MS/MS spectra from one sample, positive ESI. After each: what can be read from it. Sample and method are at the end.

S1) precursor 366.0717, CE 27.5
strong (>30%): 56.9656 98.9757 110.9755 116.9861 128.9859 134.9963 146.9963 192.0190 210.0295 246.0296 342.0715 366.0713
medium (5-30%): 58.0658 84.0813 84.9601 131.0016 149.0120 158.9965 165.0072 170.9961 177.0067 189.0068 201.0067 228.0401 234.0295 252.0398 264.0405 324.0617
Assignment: Losses from the precursor: C2H2O to 324.0617, C5H8O4 to 234.0295. Small ions: 84.0813 C5H10N+, 58.0658 C3H8N+. No formula scored well. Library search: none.

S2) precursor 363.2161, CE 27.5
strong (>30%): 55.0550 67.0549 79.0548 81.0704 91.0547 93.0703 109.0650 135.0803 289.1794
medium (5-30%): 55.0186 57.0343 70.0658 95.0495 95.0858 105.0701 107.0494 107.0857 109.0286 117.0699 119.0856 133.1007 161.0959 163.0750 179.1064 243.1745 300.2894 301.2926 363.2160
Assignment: Small ions: 133.1007 C10H13+, 119.0856 C9H11+, 117.0699 C9H9+, 109.0650 C7H9O+, 109.0286 C6H5O2+, 107.0857 C8H11+, 107.0494 C7H7O+, 105.0701 C8H9+, 95.0858 C7H11+, 95.0495 C6H7O+, 93.0703 C7H9+, 91.0547 C7H7+, 81.0704 C6H9+, 79.0548 C6H7+, 70.0658 C4H8N+, 67.0549 C5H7+, 55.0550 C4H7+, 55.0186 C3H3O+. Commonly read as 91.0547 (benzyl or tropylium), 70.0658 (proline immonium), though other structures fit. No formula scored well. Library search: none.

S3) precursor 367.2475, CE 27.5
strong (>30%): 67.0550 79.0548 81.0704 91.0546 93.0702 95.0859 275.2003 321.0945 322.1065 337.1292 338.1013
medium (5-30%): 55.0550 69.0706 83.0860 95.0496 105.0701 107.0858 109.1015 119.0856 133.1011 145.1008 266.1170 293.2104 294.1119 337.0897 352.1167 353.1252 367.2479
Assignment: Ion formula C21H35O5+; adduct and structure open. Confidence 0.96.
Peaks: m/z 367.2479 C21H35O5+ (precursor) | m/z 293.2104 C18H29O3+ | m/z 275.2003 C18H27O2+ | m/z 145.1008 C11H13+ | m/z 133.1011 C10H13+ | m/z 119.0856 C9H11+ | m/z 109.1015 C8H13+ | m/z 107.0858 C8H11+ | m/z 105.0701 C8H9+ | m/z 95.0859 C7H11+ | m/z 95.0496 C6H7O+ | m/z 93.0702 C7H9+ | m/z 91.0546 C7H7+ | m/z 83.0860 C6H11+ | m/z 81.0704 C6H9+ | m/z 79.0548 C6H7+ | m/z 69.0706 C5H9+ | m/z 67.0550 C5H7+ | m/z 55.0550 C4H7+

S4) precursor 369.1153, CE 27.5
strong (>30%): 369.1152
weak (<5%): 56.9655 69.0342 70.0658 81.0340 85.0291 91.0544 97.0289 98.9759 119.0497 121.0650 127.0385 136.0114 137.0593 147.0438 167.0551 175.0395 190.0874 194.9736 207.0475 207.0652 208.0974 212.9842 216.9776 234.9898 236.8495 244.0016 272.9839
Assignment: Small ions: 121.0650 C8H9O+, 97.0289 C5H5O2+, 91.0544 C7H7+, 85.0291 C4H5O2+, 81.0340 C5H5O+, 70.0658 C4H8N+, 69.0342 C4H5O+. Commonly read as 91.0544 (benzyl or tropylium), 70.0658 (proline immonium), though other structures fit. No formula scored well. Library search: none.

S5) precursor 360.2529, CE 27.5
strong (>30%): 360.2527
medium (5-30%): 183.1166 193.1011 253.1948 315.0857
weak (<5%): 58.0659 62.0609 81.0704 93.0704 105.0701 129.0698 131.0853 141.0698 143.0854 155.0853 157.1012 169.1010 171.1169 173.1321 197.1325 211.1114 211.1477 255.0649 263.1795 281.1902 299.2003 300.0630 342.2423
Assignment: C22H34NO3+; most likely C22H33NO3 as [M+H]+. No structure assigned. Confidence 0.84.
Peaks: m/z 360.2527 C22H34NO3+ (precursor) | m/z 342.2423 C22H32NO2+ | m/z 299.2003 C20H27O2+ | m/z 281.1902 C20H25O+ | m/z 263.1795 C20H23+ | m/z 253.1948 C19H25+ | m/z 211.1477 C16H19+ | m/z 197.1325 C15H17+ | m/z 193.1011 C15H13+ | m/z 183.1166 C14H15+ | m/z 173.1321 C13H17+ | m/z 171.1169 C13H15+ | m/z 169.1010 C13H13+ | m/z 157.1012 C12H13+ | m/z 155.0853 C12H11+ | m/z 143.0854 C11H11+ | m/z 141.0698 C11H9+ | m/z 131.0853 C10H11+ | m/z 129.0698 C10H9+ | m/z 105.0701 C8H9+ | m/z 93.0704 C7H9+ | m/z 81.0704 C6H9+ | m/z 62.0609 C2H8NO+ | m/z 58.0659 C3H8N+

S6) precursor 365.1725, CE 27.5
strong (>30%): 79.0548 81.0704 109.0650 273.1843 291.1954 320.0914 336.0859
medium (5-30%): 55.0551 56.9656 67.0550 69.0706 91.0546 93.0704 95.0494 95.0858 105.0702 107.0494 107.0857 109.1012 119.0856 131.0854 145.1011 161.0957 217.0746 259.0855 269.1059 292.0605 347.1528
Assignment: Small ions: 145.1011 C11H13+, 131.0854 C10H11+, 119.0856 C9H11+, 109.1012 C8H13+, 109.0650 C7H9O+, 107.0857 C8H11+, 107.0494 C7H7O+, 105.0702 C8H9+, 95.0858 C7H11+, 95.0494 C6H7O+, 93.0704 C7H9+, 91.0546 C7H7+, 81.0704 C6H9+, 79.0548 C6H7+, 69.0706 C5H9+, 67.0550 C5H7+. Commonly read as 91.0546 (benzyl or tropylium), though other structures fit. No formula scored well. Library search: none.

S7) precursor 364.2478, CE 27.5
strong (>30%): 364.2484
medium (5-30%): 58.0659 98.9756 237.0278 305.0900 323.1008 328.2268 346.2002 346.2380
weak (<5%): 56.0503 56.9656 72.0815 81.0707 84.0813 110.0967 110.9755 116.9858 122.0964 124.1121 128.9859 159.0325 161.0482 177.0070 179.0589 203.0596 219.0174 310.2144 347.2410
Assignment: C21H34NO4+; most likely C21H33NO4 as [M+H]+. No structure assigned. Confidence 0.82.
Possible structures for C21H33NO4 [M+H]+ (probability): CCN1CC2(C)CCC(O)C34C5CC6C(O)CC(O)(C(CC23)C14)C5C6O (18%) | Cardiopetalidine, CCN1CC2(C)CCC(O)C34C5CC6CCC(O)(C5C6O)C(O)(CC23)C14 (17%) | something else (65%)
Peaks: m/z 364.2484 C21H34NO4+ (precursor) | m/z 346.2380 C21H32NO3+ | m/z 328.2268 C21H30NO2+ | m/z 124.1121 C8H14N+ | m/z 122.0964 C8H12N+ | m/z 110.0967 C7H12N+ | m/z 84.0813 C5H10N+ | m/z 81.0707 C6H9+ | m/z 72.0815 C4H10N+ | m/z 58.0659 C3H8N+ | m/z 56.0503 C3H6N+

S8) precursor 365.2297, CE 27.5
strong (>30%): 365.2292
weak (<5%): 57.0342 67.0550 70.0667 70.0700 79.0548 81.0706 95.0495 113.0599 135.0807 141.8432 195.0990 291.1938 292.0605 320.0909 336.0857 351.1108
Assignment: Small ions: 135.0807 C9H11O+, 113.0599 C6H9O2+, 95.0495 C6H7O+, 81.0706 C6H9+, 79.0548 C6H7+, 67.0550 C5H7+, 57.0342 C3H5O+. No formula scored well. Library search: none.

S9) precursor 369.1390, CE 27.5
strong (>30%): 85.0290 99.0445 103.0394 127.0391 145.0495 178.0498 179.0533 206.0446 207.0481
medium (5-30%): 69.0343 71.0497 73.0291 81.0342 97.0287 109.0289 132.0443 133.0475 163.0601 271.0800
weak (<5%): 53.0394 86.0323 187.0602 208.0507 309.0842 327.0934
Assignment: C14H25O11+; most likely C14H24O11 as [M+H]+. No structure assigned. Confidence 0.75.
Peaks: m/z 327.0934 C11H19O11+ | m/z 187.0602 C8H11O5+ | m/z 163.0601 C6H11O5+ | m/z 145.0495 C6H9O4+ | m/z 127.0391 C6H7O3+ | m/z 109.0289 C6H5O2+ | m/z 103.0394 C4H7O3+ | m/z 99.0445 C5H7O2+ | m/z 97.0287 C5H5O2+ | m/z 85.0290 C4H5O2+ | m/z 81.0342 C5H5O+ | m/z 73.0291 C3H5O2+ | m/z 71.0497 C4H7O+ | m/z 69.0343 C4H5O+ | m/z 53.0394 C4H5+

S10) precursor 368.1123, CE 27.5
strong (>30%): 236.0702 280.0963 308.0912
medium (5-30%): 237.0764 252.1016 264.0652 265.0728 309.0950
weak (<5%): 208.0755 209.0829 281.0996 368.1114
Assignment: C20H18NO6+; most likely C20H17NO6 as [M+H]+. No structure assigned. Confidence 0.86.
Peaks: m/z 368.1114 C20H18NO6+ (precursor) | m/z 308.0912 C18H14NO4+ | m/z 280.0963 C17H14NO3+ | m/z 265.0728 C16H11NO3+• | m/z 264.0652 C16H10NO3+ | m/z 252.1016 C16H14NO2+ | m/z 236.0702 C15H10NO2+

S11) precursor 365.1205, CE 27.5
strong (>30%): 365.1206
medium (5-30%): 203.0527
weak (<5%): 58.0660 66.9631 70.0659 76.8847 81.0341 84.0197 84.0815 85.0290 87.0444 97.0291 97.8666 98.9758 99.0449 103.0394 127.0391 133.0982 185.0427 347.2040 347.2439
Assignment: Small ions: 127.0391 C6H7O3+, 103.0394 C4H7O3+, 97.0291 C5H5O2+, 87.0444 C4H7O2+, 85.0290 C4H5O2+, 84.0815 C5H10N+, 81.0341 C5H5O+, 70.0659 C4H8N+. No formula scored well. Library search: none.

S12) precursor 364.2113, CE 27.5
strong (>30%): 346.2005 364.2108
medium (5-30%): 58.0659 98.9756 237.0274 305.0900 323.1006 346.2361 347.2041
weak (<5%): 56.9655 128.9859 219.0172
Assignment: Ion formula probably C20H30NO5+. Confidence 0.85.
Peaks: m/z 364.2108 C20H30NO5+ (precursor) | m/z 346.2005 C20H28NO4+ | m/z 58.0659 C3H8N+

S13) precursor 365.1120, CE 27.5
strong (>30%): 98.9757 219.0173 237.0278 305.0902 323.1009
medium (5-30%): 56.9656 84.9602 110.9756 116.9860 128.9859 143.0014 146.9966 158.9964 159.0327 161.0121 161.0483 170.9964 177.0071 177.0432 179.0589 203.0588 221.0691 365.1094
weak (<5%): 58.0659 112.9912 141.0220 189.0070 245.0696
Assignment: Probably not a sample metabolite as such: calcium adduct ion, CaC13H25O9+. Confidence 0.72.

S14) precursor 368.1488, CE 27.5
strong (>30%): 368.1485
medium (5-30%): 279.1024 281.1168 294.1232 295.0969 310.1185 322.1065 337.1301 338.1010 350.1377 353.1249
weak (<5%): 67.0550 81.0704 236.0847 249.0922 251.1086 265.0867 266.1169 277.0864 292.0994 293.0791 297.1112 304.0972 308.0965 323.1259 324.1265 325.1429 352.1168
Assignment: C21H22NO5+; most likely C21H21NO5 as [M+H]+. No structure assigned. Confidence 0.80.
Peaks: m/z 368.1485 C21H22NO5+ (precursor) | m/z 353.1249 C20H19NO5+• | m/z 352.1168 C20H18NO5+ | m/z 350.1377 C21H20NO4+ | m/z 337.1301 C20H19NO4+• | m/z 325.1429 C20H21O4+ | m/z 322.1065 C19H16NO4+ | m/z 304.0972 C19H14NO3+ | m/z 297.1112 C18H17O4+ | m/z 295.0969 C18H15O4+ | m/z 281.1168 C18H17O3+ | m/z 279.1024 C18H15O3+ | m/z 277.0864 C18H13O3+ | m/z 266.1169 C17H16NO2+ | m/z 265.0867 C17H13O3+ | m/z 249.0922 C17H13O2+ | m/z 81.0704 C6H9+ | m/z 67.0550 C5H7+

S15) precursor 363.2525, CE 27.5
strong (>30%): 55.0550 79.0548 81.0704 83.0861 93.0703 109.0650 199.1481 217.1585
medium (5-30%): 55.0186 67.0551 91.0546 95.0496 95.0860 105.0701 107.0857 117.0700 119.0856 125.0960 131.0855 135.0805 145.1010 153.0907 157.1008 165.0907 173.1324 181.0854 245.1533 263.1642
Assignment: C22H35O4+; most likely C22H34O4 as [M+H]+. No structure assigned. Confidence 0.84.
Peaks: m/z 263.1642 C16H23O3+ | m/z 245.1533 C16H21O2+ | m/z 217.1585 C15H21O+ | m/z 199.1481 C15H19+ | m/z 181.0854 C10H13O3+ | m/z 173.1324 C13H17+ | m/z 165.0907 C10H13O2+ | m/z 157.1008 C12H13+ | m/z 153.0907 C9H13O2+ | m/z 145.1010 C11H13+ | m/z 135.0805 C9H11O+ | m/z 131.0855 C10H11+ | m/z 125.0960 C8H13O+ | m/z 119.0856 C9H11+ | m/z 117.0700 C9H9+ | m/z 109.0650 C7H9O+ | m/z 107.0857 C8H11+ | m/z 105.0701 C8H9+ | m/z 95.0860 C7H11+ | m/z 95.0496 C6H7O+ | m/z 93.0703 C7H9+ | m/z 91.0546 C7H7+ | m/z 83.0861 C6H11+ | m/z 81.0704 C6H9+ | m/z 79.0548 C6H7+ | m/z 67.0551 C5H7+ | m/z 55.0550 C4H7+ | m/z 55.0186 C3H3O+

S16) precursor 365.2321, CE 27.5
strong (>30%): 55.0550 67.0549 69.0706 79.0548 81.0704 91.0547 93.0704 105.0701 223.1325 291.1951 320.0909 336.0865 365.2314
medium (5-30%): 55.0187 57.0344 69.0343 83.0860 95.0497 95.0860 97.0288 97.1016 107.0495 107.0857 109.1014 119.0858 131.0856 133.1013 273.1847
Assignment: Ion formula C21H33O5+; adduct and structure open. Confidence 0.99.
Peaks: m/z 365.2314 C21H33O5+ (precursor) | m/z 291.1951 C18H27O3+ | m/z 273.1847 C18H25O2+ | m/z 223.1325 C13H19O3+ | m/z 133.1013 C10H13+ | m/z 131.0856 C10H11+ | m/z 119.0858 C9H11+ | m/z 109.1014 C8H13+ | m/z 107.0857 C8H11+ | m/z 107.0495 C7H7O+ | m/z 105.0701 C8H9+ | m/z 97.1016 C7H13+ | m/z 97.0288 C5H5O2+ | m/z 95.0860 C7H11+ | m/z 95.0497 C6H7O+ | m/z 93.0704 C7H9+ | m/z 91.0547 C7H7+ | m/z 83.0860 C6H11+ | m/z 81.0704 C6H9+ | m/z 79.0548 C6H7+ | m/z 69.0706 C5H9+ | m/z 69.0343 C4H5O+ | m/z 67.0549 C5H7+ | m/z 57.0344 C3H5O+ | m/z 55.0550 C4H7+ | m/z 55.0187 C3H3O+

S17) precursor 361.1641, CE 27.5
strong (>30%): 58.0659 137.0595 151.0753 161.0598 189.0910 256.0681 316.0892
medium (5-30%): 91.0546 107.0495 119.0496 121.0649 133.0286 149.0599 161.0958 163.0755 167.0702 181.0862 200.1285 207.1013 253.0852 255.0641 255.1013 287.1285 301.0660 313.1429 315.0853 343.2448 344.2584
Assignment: Ion formula C20H25O6+; adduct and structure open.

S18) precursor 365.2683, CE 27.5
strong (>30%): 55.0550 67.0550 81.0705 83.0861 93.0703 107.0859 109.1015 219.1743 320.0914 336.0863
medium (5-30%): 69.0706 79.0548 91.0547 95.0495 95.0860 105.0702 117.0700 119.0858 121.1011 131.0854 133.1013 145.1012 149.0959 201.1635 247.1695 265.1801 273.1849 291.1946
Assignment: C22H37O4+; most likely C22H36O4 as [M+H]+. No structure assigned. Confidence 0.84.
Possible structures for C22H36O4 [M+H]+ (probability): bis(hex-5-enyl) (Z)-2,3-di(propan-2-yl)but-2-enedioate, C=CCCCCOC(=O)C(=C(C(=O)OCCCCC=C)C(C)C)C(C)C (7%) | C=CC=CCCOC(=O)CCCCCCCCC(=O)OCCC=CCC (in silico) (3%) | something else (90%)
Peaks: m/z 291.1946 C18H27O3+ | m/z 265.1801 C16H25O3+ | m/z 247.1695 C16H23O2+ | m/z 219.1743 C15H23O+ | m/z 201.1635 C15H21+ | m/z 149.0959 C10H13O+ | m/z 145.1012 C11H13+ | m/z 133.1013 C10H13+ | m/z 131.0854 C10H11+ | m/z 121.1011 C9H13+ | m/z 119.0858 C9H11+ | m/z 117.0700 C9H9+ | m/z 109.1015 C8H13+ | m/z 107.0859 C8H11+ | m/z 105.0702 C8H9+ | m/z 95.0860 C7H11+ | m/z 95.0495 C6H7O+ | m/z 93.0703 C7H9+ | m/z 91.0547 C7H7+ | m/z 83.0861 C6H11+ | m/z 81.0705 C6H9+ | m/z 79.0548 C6H7+ | m/z 69.0706 C5H9+ | m/z 67.0550 C5H7+ | m/z 55.0550 C4H7+

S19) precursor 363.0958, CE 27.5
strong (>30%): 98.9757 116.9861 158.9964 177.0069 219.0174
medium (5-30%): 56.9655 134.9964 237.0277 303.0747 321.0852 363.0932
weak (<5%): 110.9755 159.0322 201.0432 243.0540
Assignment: Probably not a sample metabolite as such: calcium adduct ion, CaC13H23O9+. Confidence 0.58.

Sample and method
Species named by the depositors: Aconitum carmichaelii
MS platform: Q Exactive
Title: Reference metabolome of Aconitum carmichaelii, several tissues, redundant spectra removed
